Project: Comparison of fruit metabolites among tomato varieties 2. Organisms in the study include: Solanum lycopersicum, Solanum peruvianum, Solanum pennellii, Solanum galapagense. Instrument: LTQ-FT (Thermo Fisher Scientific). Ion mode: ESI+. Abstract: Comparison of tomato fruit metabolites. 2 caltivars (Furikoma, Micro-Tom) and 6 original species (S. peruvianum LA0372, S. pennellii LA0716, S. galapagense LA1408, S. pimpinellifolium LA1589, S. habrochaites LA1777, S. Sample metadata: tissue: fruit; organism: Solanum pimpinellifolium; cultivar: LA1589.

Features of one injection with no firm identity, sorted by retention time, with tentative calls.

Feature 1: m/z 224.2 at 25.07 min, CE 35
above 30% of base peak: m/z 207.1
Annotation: Tentative composition C10H26NO4+. This ion alone may not settle the call.

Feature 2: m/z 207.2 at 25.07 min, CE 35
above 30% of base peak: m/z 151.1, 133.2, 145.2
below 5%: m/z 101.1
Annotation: Tentative composition C10H23O4+. This scan alone may not settle the call.

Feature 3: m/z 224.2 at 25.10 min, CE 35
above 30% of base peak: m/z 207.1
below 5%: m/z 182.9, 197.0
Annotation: Tentative composition C10H26NO4+. This ion alone may not settle the call.

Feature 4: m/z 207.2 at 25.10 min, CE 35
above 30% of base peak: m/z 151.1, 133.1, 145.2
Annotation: Tentative composition C10H23O4+. This scan alone may not settle the call.

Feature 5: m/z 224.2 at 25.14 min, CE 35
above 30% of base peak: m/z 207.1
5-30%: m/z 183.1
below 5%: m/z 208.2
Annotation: Tentative composition C10H26NO4+. This ion alone may not settle the call.

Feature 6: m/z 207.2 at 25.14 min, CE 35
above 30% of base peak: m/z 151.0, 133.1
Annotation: Tentative composition C10H23O4+. This scan alone may not settle the call.

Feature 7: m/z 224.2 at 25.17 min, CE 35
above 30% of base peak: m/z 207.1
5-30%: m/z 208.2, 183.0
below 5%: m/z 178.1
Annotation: Tentative composition C10H26NO4+. This ion alone may not settle the call.

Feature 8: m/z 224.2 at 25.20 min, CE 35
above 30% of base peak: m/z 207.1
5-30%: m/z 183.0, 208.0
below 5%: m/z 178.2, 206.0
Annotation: Tentative composition C10H26NO4+. This ion alone may not settle the call.

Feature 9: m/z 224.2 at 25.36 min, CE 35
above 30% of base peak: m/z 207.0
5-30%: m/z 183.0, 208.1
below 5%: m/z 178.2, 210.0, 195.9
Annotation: Reads as siloxane background ion. This scan alone may not settle the call.

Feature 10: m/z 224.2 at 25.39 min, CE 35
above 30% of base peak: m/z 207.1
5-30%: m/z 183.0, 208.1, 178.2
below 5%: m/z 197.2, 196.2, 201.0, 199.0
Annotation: Reads as siloxane background ion. This scan alone may not settle the call.

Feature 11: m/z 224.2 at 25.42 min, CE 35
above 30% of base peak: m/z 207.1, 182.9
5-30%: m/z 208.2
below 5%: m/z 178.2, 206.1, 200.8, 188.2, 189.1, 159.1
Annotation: Reads as siloxane background ion. This scan alone may not settle the call.

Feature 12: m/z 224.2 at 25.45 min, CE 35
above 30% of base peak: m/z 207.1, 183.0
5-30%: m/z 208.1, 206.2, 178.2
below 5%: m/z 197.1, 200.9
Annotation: Reads as siloxane background ion. This scan alone may not settle the call.

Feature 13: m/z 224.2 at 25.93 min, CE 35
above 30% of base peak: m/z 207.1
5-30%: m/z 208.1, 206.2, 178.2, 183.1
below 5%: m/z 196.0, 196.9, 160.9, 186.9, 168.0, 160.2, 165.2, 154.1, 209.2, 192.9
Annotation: Tentative composition C10H26NO4+. This ion alone may not settle the call.

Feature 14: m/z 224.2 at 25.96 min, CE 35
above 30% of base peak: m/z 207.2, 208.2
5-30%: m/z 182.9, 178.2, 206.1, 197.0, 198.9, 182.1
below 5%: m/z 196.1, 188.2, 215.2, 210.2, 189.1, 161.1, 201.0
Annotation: Tentative composition C10H26NO4+. This ion alone may not settle the call.

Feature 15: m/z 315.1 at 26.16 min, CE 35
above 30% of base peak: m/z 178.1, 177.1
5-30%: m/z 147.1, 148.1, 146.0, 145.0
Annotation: Tentative composition C18H20NO4+. What was isolated is the M+1 isotope of that ion.

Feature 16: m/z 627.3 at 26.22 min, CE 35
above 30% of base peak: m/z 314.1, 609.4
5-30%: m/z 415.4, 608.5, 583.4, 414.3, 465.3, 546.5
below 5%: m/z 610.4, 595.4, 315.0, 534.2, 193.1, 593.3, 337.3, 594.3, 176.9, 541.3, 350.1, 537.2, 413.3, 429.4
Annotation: Tentatively feruloyltyramine, COc1cc(C=CC(=O)NCCc2ccc(O)cc2)ccc1O or a related isomer (C18H19NO4, [2M+H]+). This ion alone may not settle the call.

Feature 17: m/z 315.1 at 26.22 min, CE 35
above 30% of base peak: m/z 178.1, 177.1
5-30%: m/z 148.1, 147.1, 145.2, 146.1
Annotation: Tentative composition C18H20NO4+. What was isolated is the M+1 isotope of that ion.

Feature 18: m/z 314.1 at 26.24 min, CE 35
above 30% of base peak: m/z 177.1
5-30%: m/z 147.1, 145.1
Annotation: Tentative composition C18H20NO4+. This scan alone may not settle the call.

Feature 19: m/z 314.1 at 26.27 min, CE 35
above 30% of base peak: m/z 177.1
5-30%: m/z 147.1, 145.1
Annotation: Tentative composition C18H20NO4+. This scan alone may not settle the call.

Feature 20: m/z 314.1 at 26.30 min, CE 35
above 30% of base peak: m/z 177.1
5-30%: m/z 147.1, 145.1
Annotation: Likely feruloyltyramine, COc1cc(C=CC(=O)NCCc2ccc(O)cc2)ccc1O or a close isomer (C18H19NO4, [M+H]+). This scan alone may not settle the call.
Structure candidates for C18H19NO4 [M+H]+, most likely first: feruloyltyramine, COc1cc(C=CC(=O)NCCc2ccc(O)cc2)ccc1O: 0.16 | COc1ccc(C=CC(=O)NCCc2ccc(O)cc2)cc1O: 0.04 | not listed: 0.80

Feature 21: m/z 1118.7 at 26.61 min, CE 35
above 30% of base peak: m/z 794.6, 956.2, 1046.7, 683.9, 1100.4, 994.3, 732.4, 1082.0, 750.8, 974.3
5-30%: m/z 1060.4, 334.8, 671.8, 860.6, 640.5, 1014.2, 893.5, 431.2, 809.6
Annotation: Tentative composition C60H96N9O11+. This ion alone may not settle the call.

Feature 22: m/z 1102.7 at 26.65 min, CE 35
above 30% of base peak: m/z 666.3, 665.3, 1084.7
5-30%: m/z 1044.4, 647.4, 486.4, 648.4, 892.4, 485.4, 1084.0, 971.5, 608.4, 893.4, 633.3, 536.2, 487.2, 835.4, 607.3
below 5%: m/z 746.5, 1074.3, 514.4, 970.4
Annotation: Tentatively Aureobasidin A, CCC(C)C1NC(=O)C2CCCN2C(=O)C(Cc2ccccc2)N(C)C(=O)C(Cc2ccccc2)NC(=O)C(C(C)C)N(C)C(=O)C(C(C)CC)OC(=O)C(C(C)(C)O)N(C)C(=O)C(CC(C)C)NC(=O)C(C(C)C)N(C)C1=O or a related isomer (C60H92N8O11, [M+H]+). What was isolated is the M+1 isotope of that ion.
